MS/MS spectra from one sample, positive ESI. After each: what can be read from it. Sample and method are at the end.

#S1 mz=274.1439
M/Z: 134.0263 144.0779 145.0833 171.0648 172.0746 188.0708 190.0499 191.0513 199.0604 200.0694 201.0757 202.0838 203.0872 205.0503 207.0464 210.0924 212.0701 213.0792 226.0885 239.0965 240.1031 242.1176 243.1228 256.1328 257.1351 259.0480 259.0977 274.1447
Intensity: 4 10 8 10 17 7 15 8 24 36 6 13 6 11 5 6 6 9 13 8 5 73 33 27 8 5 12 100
The ion is C16H20NO3+. A better scan would help confirm this. RT = 3.2 min

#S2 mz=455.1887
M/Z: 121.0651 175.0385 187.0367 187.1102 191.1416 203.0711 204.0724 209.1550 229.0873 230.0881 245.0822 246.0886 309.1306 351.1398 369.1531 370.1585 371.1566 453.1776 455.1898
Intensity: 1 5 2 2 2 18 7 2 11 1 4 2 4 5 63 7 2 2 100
ion: - [C10H7O3+] - - - [C12H11O3+] - - - - - - [C14H22NaO6+] - - - - - [C20H32NaO10+ (precursor)]
C20H32NaO10+; most likely C20H32O10 as [M+Na]+. No structure assigned. Estimated probability 0.75. RT = 3.1 min

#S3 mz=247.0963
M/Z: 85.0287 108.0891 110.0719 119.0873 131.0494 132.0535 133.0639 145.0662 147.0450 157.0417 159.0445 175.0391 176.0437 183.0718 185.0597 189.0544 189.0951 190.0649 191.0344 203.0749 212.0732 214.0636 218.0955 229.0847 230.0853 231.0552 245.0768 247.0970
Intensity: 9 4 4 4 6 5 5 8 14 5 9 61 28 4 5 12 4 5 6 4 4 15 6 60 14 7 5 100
The ion is C14H15O4+. RT = 3.2 min

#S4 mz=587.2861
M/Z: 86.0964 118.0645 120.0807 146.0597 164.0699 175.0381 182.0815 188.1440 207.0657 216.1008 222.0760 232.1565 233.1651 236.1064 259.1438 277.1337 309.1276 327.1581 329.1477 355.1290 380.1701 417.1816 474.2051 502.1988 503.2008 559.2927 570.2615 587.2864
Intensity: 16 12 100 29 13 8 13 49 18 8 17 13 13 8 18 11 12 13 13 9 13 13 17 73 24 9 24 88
ion: [C5H12N+] [C8H8N+] [C8H10N+] [C9H8NO+] [C9H10NO2+] [C10H7O3+] [C9H12NO3+] [C13H18N+] - - [C11H12NO4+] [C14H20N2O+•] [C14H21N2O+] [C16H14NO+] [C15H19N2O2+] [C18H17N2O+] [C23H17O+] [C20H23O4+] - [C19H19N2O5+] [C17H24N4O6+•] [C25H25N2O4+] - [C28H28N3O6+ (loss of C5H11N)] - [C32H39N4O5+ (loss of CO)] [C33H36N3O6+ (loss of NH3)] -
C33H39N4O6+; most likely C33H38N4O6 as [M+H]+. No structure assigned. Estimated probability 0.85. RT = 2.9 min

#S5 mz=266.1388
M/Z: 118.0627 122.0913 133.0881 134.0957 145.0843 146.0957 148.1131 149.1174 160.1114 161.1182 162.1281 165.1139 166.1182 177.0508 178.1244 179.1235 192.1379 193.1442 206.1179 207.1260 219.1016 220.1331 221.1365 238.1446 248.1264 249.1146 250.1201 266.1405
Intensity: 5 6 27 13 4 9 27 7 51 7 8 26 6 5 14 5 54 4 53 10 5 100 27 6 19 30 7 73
Mass differences fit CH2O2 to 220.1331, C2H4O2 to 206.1179, C2H2O3 to 192.1379, C5H8O4 to 134.0957. Formula candidates: C14H20NO4+ (48% of fragment height). Top candidate: [M+H]+ of C14H19NO4. Under C14H20NO4+: assigned ions: 238.1446 C13H20NO3+, 220.1331 C13H18NO2+, 219.1016 C13H15O3+, 206.1179 C12H16NO2+, 192.1379 C12H18NO+, 162.1281 C11H16N+, 160.1114 C11H14N+, 146.0957 C10H12N+, 134.0957 C9H12N+. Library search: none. RT = 2.9 min

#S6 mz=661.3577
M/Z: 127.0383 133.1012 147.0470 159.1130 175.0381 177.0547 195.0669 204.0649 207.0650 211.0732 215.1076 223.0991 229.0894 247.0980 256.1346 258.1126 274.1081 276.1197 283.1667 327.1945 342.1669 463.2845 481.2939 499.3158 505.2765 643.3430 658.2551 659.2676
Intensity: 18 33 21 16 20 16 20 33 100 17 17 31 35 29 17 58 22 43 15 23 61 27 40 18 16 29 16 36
Best ion formula, uncertain: C36H53O11+. A better scan would help confirm this. RT = 3.1 min

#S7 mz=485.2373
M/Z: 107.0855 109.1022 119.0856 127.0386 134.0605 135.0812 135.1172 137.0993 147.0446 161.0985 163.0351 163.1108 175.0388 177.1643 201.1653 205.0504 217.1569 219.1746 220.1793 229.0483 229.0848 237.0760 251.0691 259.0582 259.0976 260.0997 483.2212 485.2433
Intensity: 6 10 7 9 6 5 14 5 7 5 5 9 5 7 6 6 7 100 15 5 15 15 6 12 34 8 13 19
Fragments with one fitting formula: 135.1172 C10H15+, 127.0386 C6H7O3+, 119.0856 C9H11+, 107.0855 C8H11+. Formula: undetermined. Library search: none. RT = 3.2 min

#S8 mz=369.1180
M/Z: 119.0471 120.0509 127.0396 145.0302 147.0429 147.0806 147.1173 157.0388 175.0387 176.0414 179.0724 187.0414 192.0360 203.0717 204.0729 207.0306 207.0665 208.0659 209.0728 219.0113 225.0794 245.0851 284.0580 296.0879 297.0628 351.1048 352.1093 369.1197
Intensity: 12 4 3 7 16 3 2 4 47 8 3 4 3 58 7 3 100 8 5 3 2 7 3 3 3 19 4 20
The ion is C17H21O9+. A better scan would help confirm this. RT = 3.3 min

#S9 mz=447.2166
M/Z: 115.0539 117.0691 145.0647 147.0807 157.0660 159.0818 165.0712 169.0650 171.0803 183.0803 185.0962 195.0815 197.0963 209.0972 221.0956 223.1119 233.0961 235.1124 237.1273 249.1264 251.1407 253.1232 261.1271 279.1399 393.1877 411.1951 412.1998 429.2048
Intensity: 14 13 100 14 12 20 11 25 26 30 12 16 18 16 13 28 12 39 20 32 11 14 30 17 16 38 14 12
ion: [C9H7+] [C9H9+] [C10H9O+] [C10H11O+] - - - [C12H9O+] [C12H11O+] [C13H11O+] [C13H13O+] - [C14H13O+] - [C16H13O+] [C16H15O+] [C17H13O+] [C17H15O+] [C17H17O+] - - [C17H17O2+] [C19H17O+] - - [C28H27O3+ (loss of 2 H2O)] - [C28H29O4+ (loss of H2O)]
Best ion formula, uncertain: C28H31O5+. Estimated probability 0.79. RT = 3.1 min

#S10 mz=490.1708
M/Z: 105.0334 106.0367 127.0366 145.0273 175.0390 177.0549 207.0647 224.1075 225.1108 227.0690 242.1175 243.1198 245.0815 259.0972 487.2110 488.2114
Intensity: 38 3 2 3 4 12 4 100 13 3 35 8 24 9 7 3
ion: [C7H5O+] - - - [C10H7O3+] [C10H9O3+] - [C15H14NO+] - - [C15H16NO2+] - [C14H13O4+] [C15H15O4+] - -
C24H28NO10+; most likely C24H27NO10 as [M+H]+. No structure assigned. Estimated probability 0.79. RT = 3.1 min.
Ranked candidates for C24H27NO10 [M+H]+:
O=C(O)CC(=O)OCC1OC(OC(CNC(=O)c2ccccc2)c2ccccc2)C(O)C(O)C1O (in silico), p=0.22
none of these, p=0.78

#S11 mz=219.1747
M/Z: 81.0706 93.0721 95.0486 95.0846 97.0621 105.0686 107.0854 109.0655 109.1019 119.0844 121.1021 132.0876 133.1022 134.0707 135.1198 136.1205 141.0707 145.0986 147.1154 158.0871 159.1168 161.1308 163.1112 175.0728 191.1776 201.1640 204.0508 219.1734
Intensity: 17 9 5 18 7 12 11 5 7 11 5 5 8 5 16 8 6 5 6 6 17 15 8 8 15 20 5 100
The ion is C15H23O+. RT = 3.1 min

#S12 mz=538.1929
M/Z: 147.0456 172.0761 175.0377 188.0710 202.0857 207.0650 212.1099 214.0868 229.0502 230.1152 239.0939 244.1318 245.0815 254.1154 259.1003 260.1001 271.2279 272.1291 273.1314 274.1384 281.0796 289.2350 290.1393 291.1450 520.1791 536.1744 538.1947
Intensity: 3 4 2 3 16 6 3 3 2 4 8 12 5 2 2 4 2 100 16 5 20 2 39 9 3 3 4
Best ion formula, uncertain: C25H32NO12+. RT = 3.2 min

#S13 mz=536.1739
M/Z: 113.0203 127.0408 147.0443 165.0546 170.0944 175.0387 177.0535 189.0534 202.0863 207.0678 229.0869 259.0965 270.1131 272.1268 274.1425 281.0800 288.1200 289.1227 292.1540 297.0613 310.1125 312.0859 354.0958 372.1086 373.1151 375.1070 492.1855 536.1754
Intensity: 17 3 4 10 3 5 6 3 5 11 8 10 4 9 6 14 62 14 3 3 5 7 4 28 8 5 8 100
ion: [C3H6NaO3+] - [C9H7O2+] [C9H9O3+] [C10H13NNa+] [C10H7O3+] - - [C12H12NO2+] [C14H9NO+•] [C14H13O3+] [C15H15O4+] [C16H16NO3+] - - [C17H13O4+] [C14H19NNaO4+] - [C16H22NO4+] [C13H13O8+] [C11H20NO9+] - [C17H17NNaO6+] - - [C19H19O8+] [C22H31NNaO10+ (loss of CO2)] [C23H31NNaO12+ (precursor)]
Best ion formula, uncertain: C23H31NNaO12+. A better scan would help confirm this. Estimated probability 0.69. RT = 3.3 min

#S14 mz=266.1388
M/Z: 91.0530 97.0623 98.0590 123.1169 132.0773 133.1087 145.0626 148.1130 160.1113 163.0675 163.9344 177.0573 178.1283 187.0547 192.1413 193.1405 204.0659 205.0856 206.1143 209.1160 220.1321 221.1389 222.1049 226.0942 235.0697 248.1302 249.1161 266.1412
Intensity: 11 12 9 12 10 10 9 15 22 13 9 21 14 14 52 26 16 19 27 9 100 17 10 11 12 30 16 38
The ion is C14H20NO4+. RT = 3.3 min

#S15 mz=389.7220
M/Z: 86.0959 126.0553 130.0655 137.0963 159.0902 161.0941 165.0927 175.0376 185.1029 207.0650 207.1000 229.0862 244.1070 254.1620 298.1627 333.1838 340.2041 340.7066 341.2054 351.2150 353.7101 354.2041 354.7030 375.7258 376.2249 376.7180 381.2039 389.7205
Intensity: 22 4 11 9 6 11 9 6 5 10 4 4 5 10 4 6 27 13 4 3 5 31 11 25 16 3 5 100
Fragments with one fitting formula: 137.0963 C9H13O+, 130.0655 C9H8N+, 126.0553 C6H8NO2+, 86.0959 C5H12N+. Often a marker: 130.0655 (indole methylene), 86.0959 (leucine or isoleucine immonium); isomers are possible. Formula: undetermined. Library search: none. RT = 3.0 min

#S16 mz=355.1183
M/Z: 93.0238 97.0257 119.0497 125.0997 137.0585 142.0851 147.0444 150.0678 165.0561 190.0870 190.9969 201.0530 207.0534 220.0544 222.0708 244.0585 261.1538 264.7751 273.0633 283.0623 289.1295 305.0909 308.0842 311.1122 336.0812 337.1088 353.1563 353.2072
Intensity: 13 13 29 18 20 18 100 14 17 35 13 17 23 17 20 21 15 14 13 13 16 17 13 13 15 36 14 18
C20H19O6+; most likely C20H18O6 as [M+H]+. No structure assigned. Some main peaks are unassigned, so the spectrum may be mixed. RT = 2.9 min

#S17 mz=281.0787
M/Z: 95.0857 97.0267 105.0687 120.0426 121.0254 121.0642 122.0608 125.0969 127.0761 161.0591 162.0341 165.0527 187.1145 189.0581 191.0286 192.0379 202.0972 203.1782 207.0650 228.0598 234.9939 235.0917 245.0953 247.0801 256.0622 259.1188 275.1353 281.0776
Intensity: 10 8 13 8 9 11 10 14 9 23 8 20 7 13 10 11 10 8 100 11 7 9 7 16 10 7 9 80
ion: [C7H11+] [C3H6NaO2+] - - [C5H6NaO2+] [C8H9O+] - - [C7H11O2+] [C10H9O2+] - [C7H10NaO3+] - - - - - - [C11H11O4+ (loss of C4H3Na)] - - - - - - - - [C15H14NaO4+ (precursor)]
Best ion formula, uncertain: C15H14NaO4+. Estimated probability 0.86. RT = 3.0 min.
Ranked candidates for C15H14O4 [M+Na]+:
Yangonin, COc1ccc(C=Cc2cc(OC)cc(=O)o2)cc1, p=0.08
O-Desmethylangolensin, CC(C(=O)c1ccc(O)cc1O)c1ccc(O)cc1, p=0.03
none of these, p=0.89

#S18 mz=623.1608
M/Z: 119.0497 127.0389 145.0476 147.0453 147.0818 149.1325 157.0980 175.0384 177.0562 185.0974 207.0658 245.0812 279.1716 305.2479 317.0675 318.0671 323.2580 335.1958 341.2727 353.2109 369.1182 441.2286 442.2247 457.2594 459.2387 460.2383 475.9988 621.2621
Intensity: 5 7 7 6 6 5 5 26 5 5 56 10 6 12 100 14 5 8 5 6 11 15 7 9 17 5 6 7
C28H31O16+; most likely C28H30O16 as [M+H]+. No structure assigned. RT = 3.0 min

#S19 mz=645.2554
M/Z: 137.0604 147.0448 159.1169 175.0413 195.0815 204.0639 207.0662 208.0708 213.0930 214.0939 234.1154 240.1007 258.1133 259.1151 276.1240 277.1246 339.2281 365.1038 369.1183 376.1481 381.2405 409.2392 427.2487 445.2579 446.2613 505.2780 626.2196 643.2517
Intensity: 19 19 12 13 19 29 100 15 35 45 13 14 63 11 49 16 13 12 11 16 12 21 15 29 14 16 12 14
Best ion formula, uncertain: C30H45O13S+. A better scan would help confirm this. RT = 3.2 min

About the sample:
Source: Citrus sinensis
MS platform: maXis 4G
Preparation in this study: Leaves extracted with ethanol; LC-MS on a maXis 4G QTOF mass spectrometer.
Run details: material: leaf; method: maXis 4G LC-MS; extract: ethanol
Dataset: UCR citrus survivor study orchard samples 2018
